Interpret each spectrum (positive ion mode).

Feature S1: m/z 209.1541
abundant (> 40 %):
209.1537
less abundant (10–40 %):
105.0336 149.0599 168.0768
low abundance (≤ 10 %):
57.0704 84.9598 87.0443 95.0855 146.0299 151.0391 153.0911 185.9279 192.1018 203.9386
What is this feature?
Best ion formula, uncertain: C13H21O2+. This scan alone may not settle the call. Retention 267 s.

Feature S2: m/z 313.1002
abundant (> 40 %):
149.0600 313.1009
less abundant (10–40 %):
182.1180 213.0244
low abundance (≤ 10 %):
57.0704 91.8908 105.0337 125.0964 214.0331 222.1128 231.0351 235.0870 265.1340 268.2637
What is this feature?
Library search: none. Formula candidates: C17H17N2O2S+ (74% of fragment height). Retention 270 s.

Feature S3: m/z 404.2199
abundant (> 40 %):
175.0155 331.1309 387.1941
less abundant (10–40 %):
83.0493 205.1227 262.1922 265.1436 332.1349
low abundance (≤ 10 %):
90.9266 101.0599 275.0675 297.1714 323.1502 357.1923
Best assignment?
Likely metal adduct ion. Retention 273 s.

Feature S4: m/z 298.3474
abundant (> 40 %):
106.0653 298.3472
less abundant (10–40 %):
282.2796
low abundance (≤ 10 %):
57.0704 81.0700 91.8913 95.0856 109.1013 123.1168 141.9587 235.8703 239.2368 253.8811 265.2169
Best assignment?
Best ion formula, uncertain: C20H44N+. Retention 275 s.

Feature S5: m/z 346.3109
abundant (> 40 %):
211.2059 [C14H27O+]
less abundant (10–40 %):
71.0495 [C4H7O+] 95.0857 [C7H11+] 136.1123 [C9H14N+] 212.2091 346.3109 [C23H40NO+ (precursor)]
low abundance (≤ 10 %):
57.0704 67.0546 69.0703 [C5H9+] 81.0701 [C6H9+] 83.0857 91.0543 [C7H7+] 109.1013 [C8H13+] 123.1170
What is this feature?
Best ion formula, uncertain: C23H40NO+. Retention 287 s.
Ranked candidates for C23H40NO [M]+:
  CCCCCCCCCCC(=O)CCC[N+](C)(C)Cc1ccccc1 (in silico), p=22%
  none of these, p=78%

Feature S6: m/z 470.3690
abundant (> 40 %):
71.0859 [C5H11+] 89.0598 [C4H9O2+] 133.0862 [C6H13O3+]
less abundant (10–40 %):
57.0704 [C4H9+] 85.1015 [C6H13+] 175.0965 [C8H15O4+]
low abundance (≤ 10 %):
73.0651 [C4H9O+] 87.0442 [C4H7O2+] 113.8525 177.1122 [C8H17O4+] 187.0448 [C4H11O8+] 323.1484 361.9849 396.4850
Which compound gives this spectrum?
Tentatively CCCCCCCCCOCCOCCOCCOCCOCCOCCOCCO or a related isomer (C23H48O8, [M+NH4]+). Likely class: Organooxygen compounds. Retention 289 s.
Ranked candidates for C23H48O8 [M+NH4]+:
  CCCCCCCCCOCCOCCOCCOCCOCCOCCOCCO, p=41%
  CCC(C)CCCCCOCCOCCOCCOCCOCCOCCOCCO (in silico), p=3%
  CC(C)CCCCCCOCCOCCOCCOCCOCCOCCOCCO (in silico), p=3%
  none of these, p=53%

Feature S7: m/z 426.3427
abundant (> 40 %):
89.0598 [C4H9O2+] 133.0861 [C6H13O3+]
less abundant (10–40 %):
57.0705 [C4H9+] 71.0859 [C5H11+] 85.0286 [C4H5O2+] 85.1013 [C6H13+] 91.8924 177.1123 [C8H17O4+]
low abundance (≤ 10 %):
83.0858 [C6H11+] 119.0854 [C9H11+] 215.2003 [C13H27O2+] 256.0110 283.1758 [C12H27O7+] 409.3168 [C21H45O7+ (NH3 lost)]
Annotation?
Tentatively CCCCCCCCCOCCOCCOCCOCCOCCOCCO or a related isomer (C21H44O7, [M+NH4]+). Likely class: Organooxygen compounds. Retention 289 s.
Ranked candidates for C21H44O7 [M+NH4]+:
  CCCCCCCCCOCCOCCOCCOCCOCCOCCO, p=37%
  CC(C)CCCCCCOCCOCCOCCOCCOCCOCCO (in silico), p=4%
  none of these, p=59%

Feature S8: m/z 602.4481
abundant (> 40 %):
71.0859 [C5H11+] 89.0598 [C4H9O2+] 133.0860 [C6H13O3+]
less abundant (10–40 %):
57.0704 [C4H9+] 85.1013 [C6H13+] 87.0441 [C4H7O2+] 177.1123 [C8H17O4+]
low abundance (≤ 10 %):
73.0652 [C4H9O+] 90.0631 91.8911 117.0911 [C6H13O2+] 292.2035 430.3069 509.6886
What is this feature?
[M+NH4]+ of C29H60O11; best candidate, uncertain: CCCCCCCCCOCCOCCOCCOCCOCCOCCOCCOCCOCCOCCO. Likely class: Organooxygen compounds. Retention 292 s.
Ranked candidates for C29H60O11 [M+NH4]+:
  CCCCCCCCCOCCOCCOCCOCCOCCOCCOCCOCCOCCOCCO, p=59%
  none of these, p=41%

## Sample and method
Organism: Mus musculus
Mass spectrometer: Q Exactive
Study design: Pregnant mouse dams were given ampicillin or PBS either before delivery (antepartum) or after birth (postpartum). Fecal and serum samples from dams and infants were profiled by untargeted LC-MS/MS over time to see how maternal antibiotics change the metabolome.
Method: C18 positive mode DDA Q Exactive
Study: Maternal Infant Mouse Antibiotics
Repository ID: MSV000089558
